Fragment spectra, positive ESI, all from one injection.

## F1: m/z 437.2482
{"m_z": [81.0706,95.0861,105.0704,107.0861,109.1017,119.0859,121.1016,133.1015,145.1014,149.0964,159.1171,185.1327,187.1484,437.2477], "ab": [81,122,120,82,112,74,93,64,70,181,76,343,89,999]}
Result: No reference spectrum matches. Candidate ion formulas, none certain: C31H33O2+ (score 0.72, explains 96%). If C31H33O2+: peaks explained: 187.1484 C14H19+, 185.1327 C14H17+, 159.1171 C12H15+, 149.0964 C10H13O+, 145.1014 C11H13+, 133.1015 C10H13+, 121.1016 C9H13+, 119.0859 C9H11+, 109.1017 C8H13+, 107.0861 C8H11+, 105.0704 C8H9+, 95.0861 C7H11+, 81.0706 C6H9+. Observed at 9.2 min.

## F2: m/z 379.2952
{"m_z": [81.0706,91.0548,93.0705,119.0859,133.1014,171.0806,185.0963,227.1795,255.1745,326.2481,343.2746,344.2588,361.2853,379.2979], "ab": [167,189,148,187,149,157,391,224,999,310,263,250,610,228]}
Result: C22H39N2O3+; most likely C22H38N2O3 as [M+H]+. No structure assigned. (p = 0.85). Observed at 7.8 min.
Peak formulas, by exact mass: 81.0706 C6H9+; 91.0548 C7H7+; 93.0705 C7H9+; 119.0859 C9H11+; 133.1014 C10H13+; 171.0806 C12H11O+; 185.0963 C13H13O+; 326.2481 C22H32NO+ (2 H2O + NH3 lost); 343.2746 C22H35N2O+ (2 H2O lost); 344.2588 C22H34NO2+ (H2O + NH3 lost); 361.2853 C22H37N2O2+ (H2O lost); 379.2979 C22H39N2O3+ precursor

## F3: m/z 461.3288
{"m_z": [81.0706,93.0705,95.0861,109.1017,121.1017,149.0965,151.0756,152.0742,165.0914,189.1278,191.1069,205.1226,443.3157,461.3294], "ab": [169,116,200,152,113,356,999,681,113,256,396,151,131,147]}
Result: C28H45O5+; most likely C28H44O5 as [M+H]+. No structure assigned. (p = 0.79). Observed at 9.2 min.
Peak formulas, by exact mass: 81.0706 C6H9+; 93.0705 C7H9+; 95.0861 C7H11+; 109.1017 C8H13+; 121.1017 C9H13+; 149.0965 C10H13O+; 151.0756 C9H11O2+; 165.0914 C10H13O2+; 189.1278 C13H17O+; 191.1069 C12H15O2+; 205.1226 C13H17O2+; 443.3157 C28H43O4+ (H2O lost); 461.3294 C28H45O5+ precursor

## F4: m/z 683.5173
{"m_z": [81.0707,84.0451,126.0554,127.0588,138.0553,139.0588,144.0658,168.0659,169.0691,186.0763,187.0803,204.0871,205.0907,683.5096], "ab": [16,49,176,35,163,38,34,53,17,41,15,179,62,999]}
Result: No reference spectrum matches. No confident formula. Small ions: 144.0658 C6H10NO3+, 126.0554 C6H8NO2+, 84.0451 C4H6NO+, 81.0707 C6H9+. Possible markers: 84.0451 (glutamate or glutamine fragment). Observed at 9.4 min.

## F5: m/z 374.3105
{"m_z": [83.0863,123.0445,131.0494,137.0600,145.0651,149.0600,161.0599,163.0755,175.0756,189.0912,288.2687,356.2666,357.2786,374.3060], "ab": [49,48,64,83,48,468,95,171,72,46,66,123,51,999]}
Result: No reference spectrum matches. No confident formula. Small ions: 123.0445 C7H7O2+, 83.0863 C6H11+. Observed at 8.8 min.

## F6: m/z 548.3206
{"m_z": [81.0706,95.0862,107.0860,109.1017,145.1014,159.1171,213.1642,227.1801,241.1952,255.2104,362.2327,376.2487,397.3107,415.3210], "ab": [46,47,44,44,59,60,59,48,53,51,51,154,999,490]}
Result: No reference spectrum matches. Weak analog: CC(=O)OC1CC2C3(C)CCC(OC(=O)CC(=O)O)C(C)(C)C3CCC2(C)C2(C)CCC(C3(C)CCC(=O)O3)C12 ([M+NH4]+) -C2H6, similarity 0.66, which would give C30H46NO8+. Candidate ion formulas, none certain: C30H46NO8+ (score 0.33, explains 100%). Small ions: 159.1171 C12H15+, 145.1014 C11H13+. Observed at 7.5 min.

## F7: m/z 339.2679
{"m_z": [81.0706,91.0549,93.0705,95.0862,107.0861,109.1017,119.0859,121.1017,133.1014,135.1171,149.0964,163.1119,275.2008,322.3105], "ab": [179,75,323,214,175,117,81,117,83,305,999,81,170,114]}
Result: Tentative composition C24H35O+. Another ion of the same compound would help confirm this. (p = 0.81). Observed at 9.3 min.
Peak formulas, by exact mass: 81.0706 C6H9+; 91.0549 C7H7+; 93.0705 C7H9+; 95.0862 C7H11+; 107.0861 C8H11+; 109.1017 C8H13+; 119.0859 C9H11+; 121.1017 C9H13+; 133.1014 C10H13+; 135.1171 C10H15+; 149.0964 C10H13O+; 163.1119 C11H15O+

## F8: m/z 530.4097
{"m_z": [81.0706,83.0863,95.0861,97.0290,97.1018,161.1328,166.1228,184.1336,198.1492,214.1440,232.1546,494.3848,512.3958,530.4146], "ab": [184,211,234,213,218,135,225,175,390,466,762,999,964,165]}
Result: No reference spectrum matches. No confident formula. Small ions: 161.1328 C12H17+, 97.1018 C7H13+, 97.0290 C5H5O2+, 95.0861 C7H11+, 83.0863 C6H11+, 81.0706 C6H9+. Observed at 8.4 min.

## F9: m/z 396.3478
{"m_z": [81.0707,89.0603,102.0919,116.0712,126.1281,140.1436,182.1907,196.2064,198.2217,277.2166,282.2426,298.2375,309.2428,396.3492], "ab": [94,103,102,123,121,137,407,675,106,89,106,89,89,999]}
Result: Tentative composition C24H46NO3+. (p = 0.53). Observed at 9.2 min.
Peak formulas, by exact mass: 81.0707 C6H9+; 102.0919 C5H12NO+; 116.0712 C5H10NO2+; 126.1281 C8H16N+; 140.1436 C9H18N+; 182.1907 C12H24N+; 196.2064 C13H26N+; 198.2217 C13H28N+; 282.2426 C17H32NO2+; 298.2375 C17H32NO3+ (C7H14 lost); 309.2428 C19H33O3+ (C5H13N lost); 396.3492 C24H46NO3+ precursor

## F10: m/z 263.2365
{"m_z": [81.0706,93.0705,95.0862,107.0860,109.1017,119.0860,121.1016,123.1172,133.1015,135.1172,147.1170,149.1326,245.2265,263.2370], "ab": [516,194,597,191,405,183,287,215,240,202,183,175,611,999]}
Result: Ion formula C18H31O+; adduct and structure open. Class: Fatty Acyls. (p = 1.00). Observed at 8.0 min.
Peak formulas, by exact mass: 81.0706 C6H9+; 93.0705 C7H9+; 95.0862 C7H11+; 107.0860 C8H11+; 109.1017 C8H13+; 119.0860 C9H11+; 121.1016 C9H13+; 123.1172 C9H15+; 133.1015 C10H13+; 135.1172 C10H15+; 147.1170 C11H15+; 149.1326 C11H17+; 245.2265 C18H29+ (H2O lost); 263.2370 C18H31O+ precursor

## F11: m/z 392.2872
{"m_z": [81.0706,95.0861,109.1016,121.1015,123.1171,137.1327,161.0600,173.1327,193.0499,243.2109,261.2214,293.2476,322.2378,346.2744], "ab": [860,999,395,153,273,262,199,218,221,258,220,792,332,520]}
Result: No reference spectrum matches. No confident formula. Small ions: 173.1327 C13H17+, 137.1327 C10H17+, 123.1171 C9H15+, 121.1015 C9H13+, 109.1016 C8H13+, 95.0861 C7H11+, 81.0706 C6H9+. Observed at 8.4 min.

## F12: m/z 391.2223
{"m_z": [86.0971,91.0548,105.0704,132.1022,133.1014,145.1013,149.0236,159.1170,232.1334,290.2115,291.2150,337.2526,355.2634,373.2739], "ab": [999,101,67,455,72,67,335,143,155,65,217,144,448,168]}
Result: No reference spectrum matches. No confident formula. Small ions: 159.1170 C12H15+, 145.1013 C11H13+, 133.1014 C10H13+, 105.0704 C8H9+, 91.0548 C7H7+, 86.0971 C5H12N+. Possible markers: 86.0971 (leucine or isoleucine immonium). Observed at 7.9 min.

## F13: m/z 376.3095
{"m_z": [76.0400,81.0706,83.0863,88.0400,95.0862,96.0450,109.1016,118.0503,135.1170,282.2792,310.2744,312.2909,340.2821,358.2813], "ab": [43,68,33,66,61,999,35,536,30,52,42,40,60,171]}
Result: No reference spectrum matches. No confident formula. Small ions: 118.0503 C4H8NO3+, 96.0450 C5H6NO+, 95.0862 C7H11+, 88.0400 C3H6NO2+, 81.0706 C6H9+. Observed at 8.7 min.

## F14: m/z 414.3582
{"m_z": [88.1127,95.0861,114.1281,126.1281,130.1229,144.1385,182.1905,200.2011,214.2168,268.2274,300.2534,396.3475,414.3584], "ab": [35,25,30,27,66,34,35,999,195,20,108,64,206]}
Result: Ion formula C24H48NO4+; adduct and structure open. This scan alone may not settle the call. (p = 0.91). Observed at 8.4 min.
Peak formulas, by exact mass: 130.1229 C7H16NO+; 200.2011 C12H26NO+; 214.2168 C13H28NO+; 300.2534 C17H34NO3+; 396.3475 C24H46NO3+ (H2O lost); 414.3584 C24H48NO4+ precursor

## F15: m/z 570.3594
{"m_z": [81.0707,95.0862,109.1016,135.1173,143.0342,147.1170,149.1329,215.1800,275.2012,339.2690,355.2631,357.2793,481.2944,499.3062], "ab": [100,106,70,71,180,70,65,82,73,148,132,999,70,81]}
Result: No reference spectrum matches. Candidate ion formulas, none certain: C37H48NO4+ (score 0.50, explains 91%). If C37H48NO4+: fragment formulas: 357.2793 C24H37O2+, 355.2631 C24H35O2+, 339.2690 C24H35O+, 275.2012 C18H27O2+, 215.1800 C16H23+, 149.1329 C11H17+, 147.1170 C11H15+, 143.0342 C6H7O4+, 135.1173 C10H15+, 109.1016 C8H13+, 95.0862 C7H11+, 81.0707 C6H9+. Observed at 8.1 min.

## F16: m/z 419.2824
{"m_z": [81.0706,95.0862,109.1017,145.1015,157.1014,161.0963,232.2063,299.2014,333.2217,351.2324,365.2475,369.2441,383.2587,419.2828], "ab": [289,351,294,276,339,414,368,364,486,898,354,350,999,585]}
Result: C25H39O5+; most likely C25H38O5 as [M+H]+. No structure assigned. Class: Steroids and steroid derivatives. (p = 0.70). Observed at 7.8 min.
Peak formulas, by exact mass: 81.0706 C6H9+; 95.0862 C7H11+; 109.1017 C8H13+; 145.1015 C11H13+; 157.1014 C12H13+; 161.0963 C11H13O+; 299.2014 C20H27O2+; 333.2217 C24H29O+ (CH10O4 lost); 351.2324 C24H31O2+ (CH8O3 lost); 365.2475 C25H33O2+ (3 H2O lost); 369.2441 C24H33O3+ (CH6O2 lost); 383.2587 C25H35O3+ (2 H2O lost); 419.2828 C25H39O5+ precursor

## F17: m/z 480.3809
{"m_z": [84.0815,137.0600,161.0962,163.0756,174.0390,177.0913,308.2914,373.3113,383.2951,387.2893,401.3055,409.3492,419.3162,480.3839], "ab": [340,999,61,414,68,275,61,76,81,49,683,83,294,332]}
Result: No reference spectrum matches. Candidate ion formulas, none certain: C27H50N3O4+ (score 0.26, explains 87%). Small ions: 84.0815 C5H10N+. Possible markers: 84.0815 (lysine or pipecolate immonium). Observed at 8.8 min.

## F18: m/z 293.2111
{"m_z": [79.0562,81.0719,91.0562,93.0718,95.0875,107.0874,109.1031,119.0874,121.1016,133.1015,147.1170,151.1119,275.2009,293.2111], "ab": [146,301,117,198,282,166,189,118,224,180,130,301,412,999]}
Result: Ion formula C18H29O3+; adduct and structure open. Class: Fatty Acyls. This scan alone may not settle the call. (p = 0.97). Observed at 7.3 min.
Peak formulas, by exact mass: 121.1016 C9H13+; 133.1015 C10H13+; 147.1170 C11H15+; 151.1119 C10H15O+; 275.2009 C18H27O2+ (H2O lost); 293.2111 C18H29O3+ precursor

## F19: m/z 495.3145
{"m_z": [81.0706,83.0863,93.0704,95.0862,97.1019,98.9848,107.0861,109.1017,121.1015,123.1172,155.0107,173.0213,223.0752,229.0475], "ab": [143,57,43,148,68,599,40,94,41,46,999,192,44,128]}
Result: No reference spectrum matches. No confident formula. Small ions: 109.1017 C8H13+, 97.1019 C7H13+, 95.0862 C7H11+, 83.0863 C6H11+, 81.0706 C6H9+. Observed at 9.2 min.

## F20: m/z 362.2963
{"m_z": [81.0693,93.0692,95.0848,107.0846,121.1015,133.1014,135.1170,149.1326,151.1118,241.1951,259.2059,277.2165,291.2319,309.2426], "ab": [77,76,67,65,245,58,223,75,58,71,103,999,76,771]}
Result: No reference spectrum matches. No confident formula. Small ions: 149.1326 C11H17+, 135.1170 C10H15+, 133.1014 C10H13+, 121.1015 C9H13+, 81.0693 C6H9+. Observed at 8.8 min.

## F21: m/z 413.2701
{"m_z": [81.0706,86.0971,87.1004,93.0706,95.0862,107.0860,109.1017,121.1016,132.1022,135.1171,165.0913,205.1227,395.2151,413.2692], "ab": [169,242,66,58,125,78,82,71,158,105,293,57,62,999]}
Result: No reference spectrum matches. No confident formula. Small ions: 135.1171 C10H15+, 132.1022 C6H14NO2+, 121.1016 C9H13+, 109.1017 C8H13+, 107.0860 C8H11+, 95.0862 C7H11+, 93.0706 C7H9+, 86.0971 C5H12N+, 81.0706 C6H9+. Possible markers: 86.0971 (leucine or isoleucine immonium). Observed at 9.5 min.

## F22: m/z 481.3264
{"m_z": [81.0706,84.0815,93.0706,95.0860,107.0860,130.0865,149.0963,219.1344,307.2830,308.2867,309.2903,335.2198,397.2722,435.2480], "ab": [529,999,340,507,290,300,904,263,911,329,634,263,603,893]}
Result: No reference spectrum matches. No confident formula. Small ions: 107.0860 C8H11+, 95.0860 C7H11+, 93.0706 C7H9+, 84.0815 C5H10N+, 81.0706 C6H9+. Possible markers: 84.0815 (lysine or pipecolate immonium). Observed at 8.8 min.

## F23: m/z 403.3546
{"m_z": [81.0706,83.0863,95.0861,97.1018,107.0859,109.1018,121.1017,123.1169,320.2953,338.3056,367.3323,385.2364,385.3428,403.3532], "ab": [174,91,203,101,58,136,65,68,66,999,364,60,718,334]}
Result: C22H47N2O4+; most likely C22H46N2O4 as [M+H]+. No structure assigned. (p = 0.82). Observed at 7.7 min.
Peak formulas, by exact mass: 81.0706 C6H9+; 83.0863 C6H11+; 95.0861 C7H11+; 97.1018 C7H13+; 107.0859 C8H11+; 109.1018 C8H13+; 121.1017 C9H13+; 123.1169 C9H15+; 320.2953 C21H38NO+ (CH9NO3 lost); 338.3056 C21H40NO2+ (CH7NO2 lost); 367.3323 C22H43N2O2+ (2 H2O lost); 385.3428 C22H45N2O3+ (H2O lost); 403.3532 C22H47N2O4+ precursor

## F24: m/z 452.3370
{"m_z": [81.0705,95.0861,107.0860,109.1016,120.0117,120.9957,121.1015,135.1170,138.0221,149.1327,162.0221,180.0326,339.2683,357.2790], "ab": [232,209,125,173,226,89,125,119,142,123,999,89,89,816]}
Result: C26H46NO5+; most likely C26H42O5 as [M+NH4]+. No structure assigned. Class: Steroids and steroid derivatives. This scan alone may not settle the call. (p = 0.80). Observed at 9.6 min.
Peak formulas, by exact mass: 81.0705 C6H9+; 95.0861 C7H11+; 107.0860 C8H11+; 109.1016 C8H13+; 121.1015 C9H13+; 135.1170 C10H15+; 149.1327 C11H17+; 339.2683 C24H35O+; 357.2790 C24H37O2+ (C2H9NO3 lost)
Structure candidates for C26H42O5 [M+NH4]+, most likely first: CC(=O)OC1CC2CC(O)CCC2(C)C2CCC3(C)C(C(C)CCC(=O)O)CCC3C12, p=14%; CC(=O)OC1CC2C(CCC3CC(O)CCC32C)C2CCC(C(C)CCC(=O)O)C12C, p=9%; something else, p=77%

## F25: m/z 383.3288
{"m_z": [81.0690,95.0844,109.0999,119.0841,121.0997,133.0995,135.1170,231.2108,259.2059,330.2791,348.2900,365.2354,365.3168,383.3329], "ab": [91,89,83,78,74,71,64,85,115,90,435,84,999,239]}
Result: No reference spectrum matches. Candidate ion formulas, none certain: C22H43N2O3+ (score 0.46, explains 45%). Small ions: 135.1170 C10H15+. Observed at 7.6 min.

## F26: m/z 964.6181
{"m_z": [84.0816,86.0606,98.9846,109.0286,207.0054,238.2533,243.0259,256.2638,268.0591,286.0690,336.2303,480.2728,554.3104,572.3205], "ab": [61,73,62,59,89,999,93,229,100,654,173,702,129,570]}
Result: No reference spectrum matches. No confident formula. Small ions: 86.0606 C4H8NO+, 84.0816 C5H10N+. Observed at 8.6 min.

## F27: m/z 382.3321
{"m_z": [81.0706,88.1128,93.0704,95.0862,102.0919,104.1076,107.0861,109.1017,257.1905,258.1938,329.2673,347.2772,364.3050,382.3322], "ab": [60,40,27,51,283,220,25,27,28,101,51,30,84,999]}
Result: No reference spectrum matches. No confident formula. Small ions: 109.1017 C8H13+, 107.0861 C8H11+, 104.1076 C5H14NO+, 102.0919 C5H12NO+, 95.0862 C7H11+, 93.0704 C7H9+, 88.1128 C5H14N+, 81.0706 C6H9+. Possible markers: 104.1076 (choline). Observed at 8.3 min.

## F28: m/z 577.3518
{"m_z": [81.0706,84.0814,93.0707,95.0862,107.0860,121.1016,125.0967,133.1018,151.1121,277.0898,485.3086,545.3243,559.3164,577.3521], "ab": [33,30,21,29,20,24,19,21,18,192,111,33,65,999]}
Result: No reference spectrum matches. No confident formula. Precursor loses CH4O to 545.3243. Small ions: 133.1018 C10H13+, 125.0967 C8H13O+, 121.1016 C9H13+, 107.0860 C8H11+, 95.0862 C7H11+, 93.0707 C7H9+, 84.0814 C5H10N+, 81.0706 C6H9+. Possible markers: 84.0814 (lysine or pipecolate immonium). Observed at 8.9 min.

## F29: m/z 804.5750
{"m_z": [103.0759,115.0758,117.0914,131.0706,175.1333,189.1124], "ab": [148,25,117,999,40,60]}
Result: Tentative composition C39H82NO15+. (p = 0.66). Observed at 9.0 min.
Peak formulas, by exact mass: 103.0759 C5H11O2+; 117.0914 C6H13O2+; 131.0706 C6H11O3+; 175.1333 C9H19O3+; 189.1124 C9H17O4+
Structure candidates for C39H78O15 [M+NH4]+, most likely first: CC(O)COC(C)COC(C)COC(C)COC(C)COC(C)COC(C)COC(C)COC(C)COC(C)COC(C)COC(C)COCCC(=O)O, p=8%; CC(O)COC(C)COC(C)COC(C)COC(C)COC(C)COC(C)COC(C)COC(C)COC(C)COC(C)COC(C)COC(C)C(=O)O (in silico), p=6%; something else, p=86%

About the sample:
Source: Mus musculus
MS platform: Q Exactive
Preparation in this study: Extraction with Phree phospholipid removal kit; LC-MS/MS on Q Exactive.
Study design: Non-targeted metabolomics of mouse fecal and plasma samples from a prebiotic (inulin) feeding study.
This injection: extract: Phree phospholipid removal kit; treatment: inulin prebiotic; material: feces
Data set: Plasma and Fecal Samples
Accession: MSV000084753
